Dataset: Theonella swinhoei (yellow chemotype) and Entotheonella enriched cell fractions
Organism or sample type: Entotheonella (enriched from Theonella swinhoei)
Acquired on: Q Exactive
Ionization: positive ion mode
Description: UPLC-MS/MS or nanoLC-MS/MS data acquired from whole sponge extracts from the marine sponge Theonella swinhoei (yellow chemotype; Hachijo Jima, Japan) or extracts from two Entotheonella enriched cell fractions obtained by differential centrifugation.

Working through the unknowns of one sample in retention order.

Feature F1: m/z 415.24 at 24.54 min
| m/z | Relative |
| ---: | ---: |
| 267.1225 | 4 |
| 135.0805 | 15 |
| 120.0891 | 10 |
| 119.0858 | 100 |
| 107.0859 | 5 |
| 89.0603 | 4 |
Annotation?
Fragments with one fitting formula: 119.0858 C9H11+. No formula scored well. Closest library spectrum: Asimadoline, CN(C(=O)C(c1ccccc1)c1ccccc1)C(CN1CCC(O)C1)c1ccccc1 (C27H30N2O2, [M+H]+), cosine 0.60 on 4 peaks; too weak to name it.

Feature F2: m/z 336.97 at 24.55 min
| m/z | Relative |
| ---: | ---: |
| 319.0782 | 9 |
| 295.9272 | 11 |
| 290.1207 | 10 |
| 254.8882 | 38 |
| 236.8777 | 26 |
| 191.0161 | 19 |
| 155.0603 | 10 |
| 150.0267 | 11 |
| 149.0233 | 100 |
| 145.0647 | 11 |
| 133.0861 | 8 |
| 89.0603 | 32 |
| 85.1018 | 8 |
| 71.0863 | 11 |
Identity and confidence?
Fragments with one fitting formula: 89.0603 C4H9O2+, 85.1018 C6H13+, 71.0863 C5H11+. Often a marker: 89.0603 (polyethylene glycol unit); isomers are possible. No formula scored well. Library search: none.

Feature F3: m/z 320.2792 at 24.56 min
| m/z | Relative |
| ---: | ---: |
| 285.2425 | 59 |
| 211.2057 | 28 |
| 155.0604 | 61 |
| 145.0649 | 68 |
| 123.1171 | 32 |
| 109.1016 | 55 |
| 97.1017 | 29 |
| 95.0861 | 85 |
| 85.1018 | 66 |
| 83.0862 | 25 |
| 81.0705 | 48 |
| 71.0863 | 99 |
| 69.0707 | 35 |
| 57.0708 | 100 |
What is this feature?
Fragments with one fitting formula: 109.1016 C8H13+, 97.1017 C7H13+, 95.0861 C7H11+, 85.1018 C6H13+, 83.0862 C6H11+, 81.0705 C6H9+, 71.0863 C5H11+, 69.0707 C5H9+. No formula scored well. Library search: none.

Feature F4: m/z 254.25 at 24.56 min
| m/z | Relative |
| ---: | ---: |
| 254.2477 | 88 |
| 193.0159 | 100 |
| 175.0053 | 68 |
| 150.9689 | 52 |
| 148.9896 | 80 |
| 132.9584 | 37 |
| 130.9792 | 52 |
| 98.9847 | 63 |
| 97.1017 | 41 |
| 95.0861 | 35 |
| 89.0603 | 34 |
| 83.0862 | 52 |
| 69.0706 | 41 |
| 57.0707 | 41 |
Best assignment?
Fragments with one fitting formula: 97.1017 C7H13+, 95.0861 C7H11+, 83.0862 C6H11+, 69.0706 C5H9+, 57.0707 C4H9+. No formula scored well. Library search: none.

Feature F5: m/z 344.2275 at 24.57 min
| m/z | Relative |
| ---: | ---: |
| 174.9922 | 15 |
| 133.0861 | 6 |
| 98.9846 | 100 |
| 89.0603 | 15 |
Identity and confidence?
Fragments with one fitting formula: 89.0603 C4H9O2+. Often a marker: 89.0603 (polyethylene glycol unit); isomers are possible. No formula scored well. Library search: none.

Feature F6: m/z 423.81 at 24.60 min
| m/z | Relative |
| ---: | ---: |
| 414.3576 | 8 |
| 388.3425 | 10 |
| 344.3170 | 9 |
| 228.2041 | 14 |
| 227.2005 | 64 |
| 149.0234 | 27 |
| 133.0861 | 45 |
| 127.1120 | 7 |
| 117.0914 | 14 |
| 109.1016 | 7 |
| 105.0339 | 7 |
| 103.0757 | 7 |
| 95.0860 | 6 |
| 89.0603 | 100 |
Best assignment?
Fragments with one fitting formula: 127.1120 C8H15O+, 117.0914 C6H13O2+, 109.1016 C8H13+, 103.0757 C5H11O2+, 95.0860 C7H11+, 89.0603 C4H9O2+. Often a marker: 89.0603 (polyethylene glycol unit); isomers are possible. No formula scored well. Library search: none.

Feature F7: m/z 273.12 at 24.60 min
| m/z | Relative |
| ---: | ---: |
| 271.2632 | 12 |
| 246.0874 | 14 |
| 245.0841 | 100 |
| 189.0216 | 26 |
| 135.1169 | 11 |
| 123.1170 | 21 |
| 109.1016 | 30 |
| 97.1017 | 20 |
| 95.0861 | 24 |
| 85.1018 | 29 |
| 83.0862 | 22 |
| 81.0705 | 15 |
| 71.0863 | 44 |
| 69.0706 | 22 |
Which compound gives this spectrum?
Fragments with one fitting formula: 135.1169 C10H15+, 123.1170 C9H15+, 109.1016 C8H13+, 97.1017 C7H13+, 95.0861 C7H11+, 85.1018 C6H13+, 83.0862 C6H11+, 81.0705 C6H9+, 71.0863 C5H11+, 69.0706 C5H9+. No formula scored well. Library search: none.

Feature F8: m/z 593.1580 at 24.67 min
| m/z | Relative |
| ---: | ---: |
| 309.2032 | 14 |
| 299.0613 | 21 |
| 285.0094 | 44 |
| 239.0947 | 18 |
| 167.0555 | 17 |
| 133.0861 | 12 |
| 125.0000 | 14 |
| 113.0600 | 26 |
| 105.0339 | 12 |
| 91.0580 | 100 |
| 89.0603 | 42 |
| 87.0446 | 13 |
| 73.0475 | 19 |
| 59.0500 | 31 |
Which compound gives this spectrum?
Fragments with one fitting formula: 113.0600 C6H9O2+, 89.0603 C4H9O2+, 87.0446 C4H7O2+, 59.0500 C3H7O+. Often a marker: 89.0603 (polyethylene glycol unit); isomers are possible. No formula scored well. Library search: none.

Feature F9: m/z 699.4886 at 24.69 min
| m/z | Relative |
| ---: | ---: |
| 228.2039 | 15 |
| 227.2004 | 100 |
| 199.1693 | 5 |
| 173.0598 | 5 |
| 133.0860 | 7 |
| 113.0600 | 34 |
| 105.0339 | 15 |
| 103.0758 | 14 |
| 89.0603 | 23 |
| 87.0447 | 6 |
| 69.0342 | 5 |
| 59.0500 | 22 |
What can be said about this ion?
Fragments with one fitting formula: 113.0600 C6H9O2+, 103.0758 C5H11O2+, 89.0603 C4H9O2+, 87.0447 C4H7O2+, 59.0500 C3H7O+. Often a marker: 89.0603 (polyethylene glycol unit); isomers are possible. No formula scored well. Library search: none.

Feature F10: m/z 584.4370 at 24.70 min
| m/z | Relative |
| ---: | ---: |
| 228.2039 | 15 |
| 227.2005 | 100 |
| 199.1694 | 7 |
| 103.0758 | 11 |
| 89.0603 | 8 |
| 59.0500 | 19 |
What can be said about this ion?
Fragments with one fitting formula: 103.0758 C5H11O2+, 89.0603 C4H9O2+, 59.0500 C3H7O+. No formula scored well. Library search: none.

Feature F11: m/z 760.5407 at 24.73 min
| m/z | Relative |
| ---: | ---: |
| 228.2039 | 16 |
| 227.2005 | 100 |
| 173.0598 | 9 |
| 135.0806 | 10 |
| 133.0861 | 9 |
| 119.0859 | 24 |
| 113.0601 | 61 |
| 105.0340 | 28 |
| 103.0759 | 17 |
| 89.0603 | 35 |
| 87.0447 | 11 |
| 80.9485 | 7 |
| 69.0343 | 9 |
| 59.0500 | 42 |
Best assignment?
Fragments with one fitting formula: 119.0859 C9H11+, 113.0601 C6H9O2+, 103.0759 C5H11O2+, 89.0603 C4H9O2+, 87.0447 C4H7O2+, 69.0343 C4H5O+, 59.0500 C3H7O+. Often a marker: 89.0603 (polyethylene glycol unit); isomers are possible. No formula scored well. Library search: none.

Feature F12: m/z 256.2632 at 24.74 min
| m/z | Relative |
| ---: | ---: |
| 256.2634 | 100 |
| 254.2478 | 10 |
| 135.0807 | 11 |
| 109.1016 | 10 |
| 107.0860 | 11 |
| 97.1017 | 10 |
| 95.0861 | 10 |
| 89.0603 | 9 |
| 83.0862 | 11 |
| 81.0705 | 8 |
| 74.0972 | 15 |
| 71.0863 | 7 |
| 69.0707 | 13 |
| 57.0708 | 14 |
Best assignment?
Fragments with one fitting formula: 97.1017 C7H13+, 83.0862 C6H11+, 74.0972 C4H12N+, 71.0863 C5H11+, 69.0707 C5H9+. No formula scored well. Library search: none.

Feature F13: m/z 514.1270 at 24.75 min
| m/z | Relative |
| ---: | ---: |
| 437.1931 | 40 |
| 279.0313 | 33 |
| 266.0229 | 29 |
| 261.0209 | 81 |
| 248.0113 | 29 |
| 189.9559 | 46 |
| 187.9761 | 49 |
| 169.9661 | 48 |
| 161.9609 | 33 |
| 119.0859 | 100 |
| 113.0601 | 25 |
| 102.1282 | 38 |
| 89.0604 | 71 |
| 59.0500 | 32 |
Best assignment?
Fragments with one fitting formula: 119.0859 C9H11+, 113.0601 C6H9O2+, 102.1282 C6H16N+, 89.0604 C4H9O2+. Often a marker: 89.0604 (polyethylene glycol unit); isomers are possible. No formula scored well. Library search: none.

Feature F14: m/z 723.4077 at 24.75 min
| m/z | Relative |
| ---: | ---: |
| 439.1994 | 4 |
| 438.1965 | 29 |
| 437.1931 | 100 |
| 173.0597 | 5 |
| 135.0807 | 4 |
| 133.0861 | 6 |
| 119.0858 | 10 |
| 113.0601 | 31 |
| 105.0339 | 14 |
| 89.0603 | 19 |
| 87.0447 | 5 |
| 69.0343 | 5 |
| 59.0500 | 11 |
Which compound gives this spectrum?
Fragments with one fitting formula: 119.0858 C9H11+, 113.0601 C6H9O2+, 89.0603 C4H9O2+, 87.0447 C4H7O2+, 69.0343 C4H5O+, 59.0500 C3H7O+. Often a marker: 89.0603 (polyethylene glycol unit); isomers are possible. No formula scored well. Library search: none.

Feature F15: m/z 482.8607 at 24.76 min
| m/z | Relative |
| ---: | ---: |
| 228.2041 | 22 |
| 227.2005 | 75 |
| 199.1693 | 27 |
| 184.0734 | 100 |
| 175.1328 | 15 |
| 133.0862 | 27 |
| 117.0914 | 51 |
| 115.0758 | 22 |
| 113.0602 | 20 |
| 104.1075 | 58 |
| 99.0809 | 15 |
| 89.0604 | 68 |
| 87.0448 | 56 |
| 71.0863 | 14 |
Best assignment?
Fragments with one fitting formula: 117.0914 C6H13O2+, 115.0758 C6H11O2+, 113.0602 C6H9O2+, 104.1075 C5H14NO+, 99.0809 C6H11O+, 89.0604 C4H9O2+, 87.0448 C4H7O2+, 71.0863 C5H11+. Often a marker: 104.1075 (choline), 89.0604 (polyethylene glycol unit); isomers are possible. No formula scored well. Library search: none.

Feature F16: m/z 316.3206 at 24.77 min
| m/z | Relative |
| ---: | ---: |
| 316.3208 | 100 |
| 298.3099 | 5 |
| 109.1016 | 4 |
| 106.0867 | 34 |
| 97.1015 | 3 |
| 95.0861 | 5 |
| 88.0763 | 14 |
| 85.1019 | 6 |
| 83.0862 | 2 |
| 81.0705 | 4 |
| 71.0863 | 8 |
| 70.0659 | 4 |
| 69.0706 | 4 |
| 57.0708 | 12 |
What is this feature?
Fragments with one fitting formula: 109.1016 C8H13+, 106.0867 C4H12NO2+, 97.1015 C7H13+, 95.0861 C7H11+, 88.0763 C4H10NO+, 85.1019 C6H13+, 83.0862 C6H11+, 81.0705 C6H9+, 71.0863 C5H11+, 70.0659 C4H8N+, 69.0706 C5H9+. No formula scored well. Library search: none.

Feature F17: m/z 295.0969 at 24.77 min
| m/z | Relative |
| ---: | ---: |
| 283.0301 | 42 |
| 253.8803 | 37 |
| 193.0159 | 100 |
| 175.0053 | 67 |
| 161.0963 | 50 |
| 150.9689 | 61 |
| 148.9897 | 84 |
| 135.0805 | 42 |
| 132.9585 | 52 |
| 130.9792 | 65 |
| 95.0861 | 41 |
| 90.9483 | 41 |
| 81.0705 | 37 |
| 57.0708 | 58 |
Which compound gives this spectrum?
Fragments with one fitting formula: 95.0861 C7H11+, 81.0705 C6H9+. No formula scored well. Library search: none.

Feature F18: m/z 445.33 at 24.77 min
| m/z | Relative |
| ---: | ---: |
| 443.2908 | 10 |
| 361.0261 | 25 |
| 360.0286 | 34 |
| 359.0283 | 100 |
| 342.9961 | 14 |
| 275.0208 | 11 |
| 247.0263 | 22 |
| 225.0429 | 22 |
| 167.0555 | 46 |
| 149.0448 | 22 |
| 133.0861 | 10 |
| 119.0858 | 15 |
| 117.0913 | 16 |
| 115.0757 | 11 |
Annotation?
Reads as siloxane background ion.

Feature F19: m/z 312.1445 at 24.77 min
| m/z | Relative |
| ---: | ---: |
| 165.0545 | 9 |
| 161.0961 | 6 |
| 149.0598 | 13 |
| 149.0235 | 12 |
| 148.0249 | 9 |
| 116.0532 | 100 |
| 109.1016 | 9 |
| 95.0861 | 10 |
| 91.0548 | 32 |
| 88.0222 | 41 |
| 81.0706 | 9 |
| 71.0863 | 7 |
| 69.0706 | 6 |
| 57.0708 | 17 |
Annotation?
Fragments with one fitting formula: 109.1016 C8H13+, 95.0861 C7H11+, 91.0548 C7H7+, 81.0706 C6H9+, 71.0863 C5H11+, 69.0706 C5H9+. Often a marker: 91.0548 (benzyl or tropylium); isomers are possible. No formula scored well. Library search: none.

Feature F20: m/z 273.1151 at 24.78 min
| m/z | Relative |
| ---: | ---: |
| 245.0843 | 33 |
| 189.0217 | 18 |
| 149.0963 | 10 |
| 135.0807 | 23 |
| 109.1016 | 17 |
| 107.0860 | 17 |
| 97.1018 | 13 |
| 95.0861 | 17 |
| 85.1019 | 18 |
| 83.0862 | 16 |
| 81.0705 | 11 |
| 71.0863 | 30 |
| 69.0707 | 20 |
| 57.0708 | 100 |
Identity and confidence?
Fragments with one fitting formula: 135.0807 C9H11O+, 109.1016 C8H13+, 107.0860 C8H11+, 97.1018 C7H13+, 95.0861 C7H11+, 85.1019 C6H13+, 83.0862 C6H11+, 81.0705 C6H9+, 71.0863 C5H11+, 69.0707 C5H9+. No formula scored well. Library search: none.

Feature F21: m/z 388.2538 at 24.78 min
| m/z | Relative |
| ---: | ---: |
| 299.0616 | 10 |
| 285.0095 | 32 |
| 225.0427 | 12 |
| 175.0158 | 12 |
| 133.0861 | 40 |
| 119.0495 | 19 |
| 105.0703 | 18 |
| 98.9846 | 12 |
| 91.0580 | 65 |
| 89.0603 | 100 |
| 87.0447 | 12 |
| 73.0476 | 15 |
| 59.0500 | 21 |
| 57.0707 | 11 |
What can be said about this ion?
Fragments with one fitting formula: 105.0703 C8H9+, 89.0603 C4H9O2+, 87.0447 C4H7O2+, 59.0500 C3H7O+. Often a marker: 89.0603 (polyethylene glycol unit); isomers are possible. No formula scored well. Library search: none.

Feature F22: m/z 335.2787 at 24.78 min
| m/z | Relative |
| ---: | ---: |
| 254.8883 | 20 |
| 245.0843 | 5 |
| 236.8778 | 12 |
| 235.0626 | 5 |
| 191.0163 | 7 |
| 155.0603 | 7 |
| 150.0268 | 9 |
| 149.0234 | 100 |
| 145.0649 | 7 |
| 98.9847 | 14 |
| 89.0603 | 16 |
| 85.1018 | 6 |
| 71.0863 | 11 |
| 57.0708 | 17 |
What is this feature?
Fragments with one fitting formula: 89.0603 C4H9O2+, 85.1018 C6H13+, 71.0863 C5H11+. Often a marker: 89.0603 (polyethylene glycol unit); isomers are possible. No formula scored well. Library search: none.

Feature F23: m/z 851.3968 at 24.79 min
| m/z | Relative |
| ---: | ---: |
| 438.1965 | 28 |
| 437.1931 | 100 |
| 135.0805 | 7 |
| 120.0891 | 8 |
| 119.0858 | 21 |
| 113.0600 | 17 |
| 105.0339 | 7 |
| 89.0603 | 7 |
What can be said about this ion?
Fragments with one fitting formula: 119.0858 C9H11+, 113.0600 C6H9O2+, 89.0603 C4H9O2+. No formula scored well. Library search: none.

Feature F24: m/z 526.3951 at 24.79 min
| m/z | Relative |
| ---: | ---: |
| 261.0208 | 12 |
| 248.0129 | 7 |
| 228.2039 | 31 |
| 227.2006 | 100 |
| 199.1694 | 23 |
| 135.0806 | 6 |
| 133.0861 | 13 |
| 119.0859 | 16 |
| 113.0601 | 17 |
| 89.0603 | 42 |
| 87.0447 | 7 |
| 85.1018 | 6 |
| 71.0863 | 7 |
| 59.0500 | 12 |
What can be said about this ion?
Fragments with one fitting formula: 135.0806 C9H11O+, 119.0859 C9H11+, 113.0601 C6H9O2+, 89.0603 C4H9O2+, 87.0447 C4H7O2+, 85.1018 C6H13+, 71.0863 C5H11+, 59.0500 C3H7O+. Often a marker: 89.0603 (polyethylene glycol unit); isomers are possible. No formula scored well. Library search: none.

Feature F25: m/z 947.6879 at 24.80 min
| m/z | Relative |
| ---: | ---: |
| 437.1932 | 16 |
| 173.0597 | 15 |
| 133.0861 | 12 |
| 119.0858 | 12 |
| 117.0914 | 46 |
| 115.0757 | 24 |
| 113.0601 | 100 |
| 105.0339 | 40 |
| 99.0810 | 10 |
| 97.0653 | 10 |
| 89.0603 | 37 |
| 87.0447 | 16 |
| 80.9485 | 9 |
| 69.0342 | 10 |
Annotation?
Fragments with one fitting formula: 119.0858 C9H11+, 117.0914 C6H13O2+, 115.0757 C6H11O2+, 113.0601 C6H9O2+, 99.0810 C6H11O+, 97.0653 C6H9O+, 89.0603 C4H9O2+, 87.0447 C4H7O2+, 69.0342 C4H5O+. Often a marker: 89.0603 (polyethylene glycol unit); isomers are possible. No formula scored well. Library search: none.

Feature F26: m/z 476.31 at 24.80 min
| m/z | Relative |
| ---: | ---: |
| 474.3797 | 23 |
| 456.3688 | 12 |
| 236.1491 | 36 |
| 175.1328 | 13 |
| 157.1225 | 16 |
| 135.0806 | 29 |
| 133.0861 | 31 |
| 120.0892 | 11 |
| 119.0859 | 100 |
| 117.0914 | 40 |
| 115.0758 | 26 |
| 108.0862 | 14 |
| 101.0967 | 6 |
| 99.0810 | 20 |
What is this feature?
Fragments with one fitting formula: 135.0806 C9H11O+, 119.0859 C9H11+, 117.0914 C6H13O2+, 115.0758 C6H11O2+, 101.0967 C6H13O+, 99.0810 C6H11O+. No formula scored well. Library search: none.

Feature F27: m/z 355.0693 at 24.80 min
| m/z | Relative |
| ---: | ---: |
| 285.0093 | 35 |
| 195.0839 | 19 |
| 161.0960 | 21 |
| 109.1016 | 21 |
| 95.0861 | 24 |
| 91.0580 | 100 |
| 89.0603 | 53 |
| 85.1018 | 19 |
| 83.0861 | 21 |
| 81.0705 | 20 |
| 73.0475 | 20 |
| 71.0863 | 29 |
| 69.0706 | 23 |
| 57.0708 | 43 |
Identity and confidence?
Fragments with one fitting formula: 109.1016 C8H13+, 95.0861 C7H11+, 89.0603 C4H9O2+, 85.1018 C6H13+, 83.0861 C6H11+, 81.0705 C6H9+, 71.0863 C5H11+, 69.0706 C5H9+. Often a marker: 89.0603 (polyethylene glycol unit); isomers are possible. No formula scored well. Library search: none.

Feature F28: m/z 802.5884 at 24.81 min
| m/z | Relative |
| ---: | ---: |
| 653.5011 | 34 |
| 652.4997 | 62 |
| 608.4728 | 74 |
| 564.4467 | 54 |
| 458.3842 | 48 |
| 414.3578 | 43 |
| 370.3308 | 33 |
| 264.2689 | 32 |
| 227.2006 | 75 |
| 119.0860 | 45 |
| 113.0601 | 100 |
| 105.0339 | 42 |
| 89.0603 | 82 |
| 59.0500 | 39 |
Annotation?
Fragments with one fitting formula: 119.0860 C9H11+, 113.0601 C6H9O2+, 89.0603 C4H9O2+, 59.0500 C3H7O+. Often a marker: 89.0603 (polyethylene glycol unit); isomers are possible. No formula scored well. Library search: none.

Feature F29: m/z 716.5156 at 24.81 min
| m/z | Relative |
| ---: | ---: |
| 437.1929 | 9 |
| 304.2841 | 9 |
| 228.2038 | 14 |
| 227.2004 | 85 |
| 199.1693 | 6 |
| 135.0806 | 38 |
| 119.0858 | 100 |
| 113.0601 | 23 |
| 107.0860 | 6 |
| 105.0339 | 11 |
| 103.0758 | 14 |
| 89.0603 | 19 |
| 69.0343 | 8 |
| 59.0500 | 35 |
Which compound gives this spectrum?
Fragments with one fitting formula: 119.0858 C9H11+, 113.0601 C6H9O2+, 107.0860 C8H11+, 103.0758 C5H11O2+, 89.0603 C4H9O2+, 69.0343 C4H5O+, 59.0500 C3H7O+. Often a marker: 89.0603 (polyethylene glycol unit); isomers are possible. No formula scored well. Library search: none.
